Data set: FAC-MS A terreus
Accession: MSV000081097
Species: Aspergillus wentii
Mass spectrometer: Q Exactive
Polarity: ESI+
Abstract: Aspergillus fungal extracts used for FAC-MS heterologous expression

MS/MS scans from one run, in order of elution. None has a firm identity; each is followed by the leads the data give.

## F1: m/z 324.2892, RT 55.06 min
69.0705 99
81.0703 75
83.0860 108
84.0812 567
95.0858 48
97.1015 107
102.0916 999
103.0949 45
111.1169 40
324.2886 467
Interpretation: Low-mass fragments fit 102.0916 C5H12NO+, 97.1015 C7H13+.

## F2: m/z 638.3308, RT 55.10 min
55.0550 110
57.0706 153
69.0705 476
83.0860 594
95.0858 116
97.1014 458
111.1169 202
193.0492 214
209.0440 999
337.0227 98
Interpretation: Low-mass fragments fit 111.1169 C8H15+, 97.1014 C7H13+, 95.0858 C7H11+.

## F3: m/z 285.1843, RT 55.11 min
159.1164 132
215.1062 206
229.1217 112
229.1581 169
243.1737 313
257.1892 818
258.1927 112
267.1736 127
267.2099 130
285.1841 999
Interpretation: Low-mass fragments fit 159.1164 C12H15+.

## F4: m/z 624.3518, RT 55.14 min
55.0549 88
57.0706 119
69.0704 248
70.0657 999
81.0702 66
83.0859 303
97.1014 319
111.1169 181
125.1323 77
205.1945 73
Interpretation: Low-mass fragments fit 125.1323 C9H17+, 111.1169 C8H15+, 97.1014 C7H13+, 81.0702 C6H9+.

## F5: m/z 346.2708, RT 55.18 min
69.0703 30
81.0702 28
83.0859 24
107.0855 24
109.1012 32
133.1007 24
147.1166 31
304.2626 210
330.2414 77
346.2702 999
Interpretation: Low-mass fragments fit 133.1007 C10H13+, 109.1012 C8H13+, 107.0855 C8H11+, 83.0859 C6H11+, 81.0702 C6H9+.

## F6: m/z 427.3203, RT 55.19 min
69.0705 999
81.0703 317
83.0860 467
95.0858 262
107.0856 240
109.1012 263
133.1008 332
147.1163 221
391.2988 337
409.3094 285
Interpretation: Low-mass fragments fit 147.1163 C11H15+, 133.1008 C10H13+, 109.1012 C8H13+, 107.0856 C8H11+, 95.0858 C7H11+.

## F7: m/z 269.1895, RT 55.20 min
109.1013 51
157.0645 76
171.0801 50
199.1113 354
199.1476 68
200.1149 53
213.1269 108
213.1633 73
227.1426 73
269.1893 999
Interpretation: Low-mass fragments fit 109.1013 C8H13+.

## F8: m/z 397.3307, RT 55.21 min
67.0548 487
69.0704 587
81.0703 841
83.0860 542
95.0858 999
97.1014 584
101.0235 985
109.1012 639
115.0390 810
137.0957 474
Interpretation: Low-mass fragments fit 137.0957 C9H13O+, 115.0390 C5H7O3+, 109.1012 C8H13+, 101.0235 C4H5O3+, 97.1014 C7H13+, 95.0858 C7H11+.

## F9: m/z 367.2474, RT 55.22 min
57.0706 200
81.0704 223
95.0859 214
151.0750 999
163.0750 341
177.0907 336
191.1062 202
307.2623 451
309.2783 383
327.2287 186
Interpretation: Low-mass fragments fit 151.0750 C9H11O2+.

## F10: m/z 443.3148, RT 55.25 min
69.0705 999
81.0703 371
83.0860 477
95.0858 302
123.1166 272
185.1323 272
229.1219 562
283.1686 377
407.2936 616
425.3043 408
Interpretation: Low-mass fragments fit 123.1166 C9H15+, 95.0858 C7H11+.

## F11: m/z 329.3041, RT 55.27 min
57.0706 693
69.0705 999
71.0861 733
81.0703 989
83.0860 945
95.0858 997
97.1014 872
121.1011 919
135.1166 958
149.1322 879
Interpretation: Low-mass fragments fit 97.1014 C7H13+, 95.0858 C7H11+.

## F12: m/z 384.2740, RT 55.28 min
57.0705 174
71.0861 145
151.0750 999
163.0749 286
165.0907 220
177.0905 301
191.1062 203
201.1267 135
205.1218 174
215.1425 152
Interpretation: Unassigned.

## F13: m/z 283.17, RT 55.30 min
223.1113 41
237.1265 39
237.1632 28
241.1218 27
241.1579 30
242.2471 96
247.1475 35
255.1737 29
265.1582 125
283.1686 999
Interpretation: Not annotated.

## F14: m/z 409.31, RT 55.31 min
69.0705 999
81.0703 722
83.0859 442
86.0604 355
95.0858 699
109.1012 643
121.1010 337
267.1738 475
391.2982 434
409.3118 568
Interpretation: Low-mass fragments fit 109.1012 C8H13+, 95.0858 C7H11+.

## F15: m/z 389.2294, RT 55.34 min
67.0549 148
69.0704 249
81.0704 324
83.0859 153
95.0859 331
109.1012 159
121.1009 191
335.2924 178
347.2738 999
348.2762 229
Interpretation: Low-mass fragments fit 109.1012 C8H13+, 95.0859 C7H11+, 83.0859 C6H11+.

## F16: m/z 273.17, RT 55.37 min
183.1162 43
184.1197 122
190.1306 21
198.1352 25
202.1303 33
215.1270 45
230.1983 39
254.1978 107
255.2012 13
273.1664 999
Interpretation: No annotation.

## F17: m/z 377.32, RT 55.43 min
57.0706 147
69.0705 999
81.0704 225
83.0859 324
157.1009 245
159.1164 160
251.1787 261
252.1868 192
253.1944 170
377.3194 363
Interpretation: Low-mass fragments fit 159.1164 C12H15+, 157.1009 C12H13+.

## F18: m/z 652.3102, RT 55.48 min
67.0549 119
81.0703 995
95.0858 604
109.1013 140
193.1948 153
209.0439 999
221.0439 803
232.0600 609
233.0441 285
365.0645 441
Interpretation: Low-mass fragments fit 109.1013 C8H13+, 95.0858 C7H11+.

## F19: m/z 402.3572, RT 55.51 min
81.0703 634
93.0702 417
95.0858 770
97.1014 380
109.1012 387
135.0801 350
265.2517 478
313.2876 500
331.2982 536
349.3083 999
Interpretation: Low-mass fragments fit 135.0801 C9H11O+, 109.1012 C8H13+, 97.1014 C7H13+, 95.0858 C7H11+, 93.0702 C7H9+.

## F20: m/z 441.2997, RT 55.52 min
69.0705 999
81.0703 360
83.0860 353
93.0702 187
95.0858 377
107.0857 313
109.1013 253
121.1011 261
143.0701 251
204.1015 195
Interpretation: Low-mass fragments fit 143.0701 C7H11O3+, 109.1013 C8H13+, 107.0857 C8H11+, 95.0858 C7H11+, 93.0702 C7H9+.

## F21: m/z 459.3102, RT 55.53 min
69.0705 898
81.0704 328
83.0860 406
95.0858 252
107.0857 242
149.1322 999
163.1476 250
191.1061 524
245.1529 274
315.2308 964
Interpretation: Low-mass fragments fit 163.1476 C12H19+, 149.1322 C11H17+, 107.0857 C8H11+, 95.0858 C7H11+.

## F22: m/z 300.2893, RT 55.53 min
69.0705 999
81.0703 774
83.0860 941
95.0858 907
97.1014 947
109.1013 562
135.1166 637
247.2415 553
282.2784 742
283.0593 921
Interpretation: Low-mass fragments fit 97.1014 C7H13+, 95.0858 C7H11+.

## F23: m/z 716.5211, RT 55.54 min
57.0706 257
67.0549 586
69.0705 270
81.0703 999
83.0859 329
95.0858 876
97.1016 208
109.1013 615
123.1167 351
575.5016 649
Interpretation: Low-mass fragments fit 123.1167 C9H15+, 109.1013 C8H13+, 95.0858 C7H11+.

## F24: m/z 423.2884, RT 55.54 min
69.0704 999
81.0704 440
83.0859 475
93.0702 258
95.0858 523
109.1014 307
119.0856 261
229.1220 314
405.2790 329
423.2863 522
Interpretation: Low-mass fragments fit 119.0856 C9H11+, 109.1014 C8H13+, 95.0858 C7H11+, 93.0702 C7H9+.

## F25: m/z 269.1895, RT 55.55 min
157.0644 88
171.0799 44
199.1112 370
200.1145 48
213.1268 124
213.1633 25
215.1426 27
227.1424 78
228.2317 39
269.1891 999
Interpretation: Low-mass fragments fit 171.0799 C12H11O+.

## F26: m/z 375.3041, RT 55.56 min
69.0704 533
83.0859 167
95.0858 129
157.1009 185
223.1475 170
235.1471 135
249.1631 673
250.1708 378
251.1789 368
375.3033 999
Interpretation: Low-mass fragments fit 157.1009 C12H13+, 95.0858 C7H11+.

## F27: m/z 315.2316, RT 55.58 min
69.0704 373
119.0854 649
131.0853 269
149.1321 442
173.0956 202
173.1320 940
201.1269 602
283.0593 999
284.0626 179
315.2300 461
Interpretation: Low-mass fragments fit 173.1320 C13H17+, 149.1321 C11H17+, 131.0853 C10H11+, 119.0854 C9H11+.

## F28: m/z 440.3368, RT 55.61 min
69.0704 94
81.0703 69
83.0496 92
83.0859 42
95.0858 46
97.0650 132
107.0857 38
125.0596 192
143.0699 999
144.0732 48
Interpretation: Low-mass fragments fit 143.0699 C7H11O3+, 125.0596 C7H9O2+, 97.0650 C6H9O+.

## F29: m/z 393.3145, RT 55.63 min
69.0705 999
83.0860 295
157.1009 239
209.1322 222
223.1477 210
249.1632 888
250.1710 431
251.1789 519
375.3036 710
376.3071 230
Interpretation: Low-mass fragments fit 157.1009 C12H13+.

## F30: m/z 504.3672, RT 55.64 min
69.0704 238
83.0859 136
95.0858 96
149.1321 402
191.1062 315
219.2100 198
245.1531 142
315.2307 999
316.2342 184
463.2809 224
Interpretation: Low-mass fragments fit 149.1321 C11H17+, 95.0858 C7H11+.

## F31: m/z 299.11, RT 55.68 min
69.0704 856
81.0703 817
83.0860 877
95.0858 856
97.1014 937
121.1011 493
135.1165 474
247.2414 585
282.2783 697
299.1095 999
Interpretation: Low-mass fragments fit 135.1165 C10H15+, 97.1014 C7H13+, 95.0858 C7H11+.

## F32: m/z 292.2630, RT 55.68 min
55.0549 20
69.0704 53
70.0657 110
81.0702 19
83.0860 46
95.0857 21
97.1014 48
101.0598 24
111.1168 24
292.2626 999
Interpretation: Low-mass fragments fit 111.1168 C8H15+, 97.1014 C7H13+, 95.0857 C7H11+, 81.0702 C6H9+.

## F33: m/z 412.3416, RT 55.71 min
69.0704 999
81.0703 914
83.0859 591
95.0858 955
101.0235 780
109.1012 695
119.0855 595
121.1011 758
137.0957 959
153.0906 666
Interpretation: Low-mass fragments fit 137.0957 C9H13O+, 119.0855 C9H11+, 109.1012 C8H13+, 101.0235 C4H5O3+, 95.0858 C7H11+.

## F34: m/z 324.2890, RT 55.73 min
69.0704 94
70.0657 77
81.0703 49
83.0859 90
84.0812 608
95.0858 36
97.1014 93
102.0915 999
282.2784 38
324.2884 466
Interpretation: Low-mass fragments fit 102.0915 C5H12NO+, 97.1014 C7H13+.
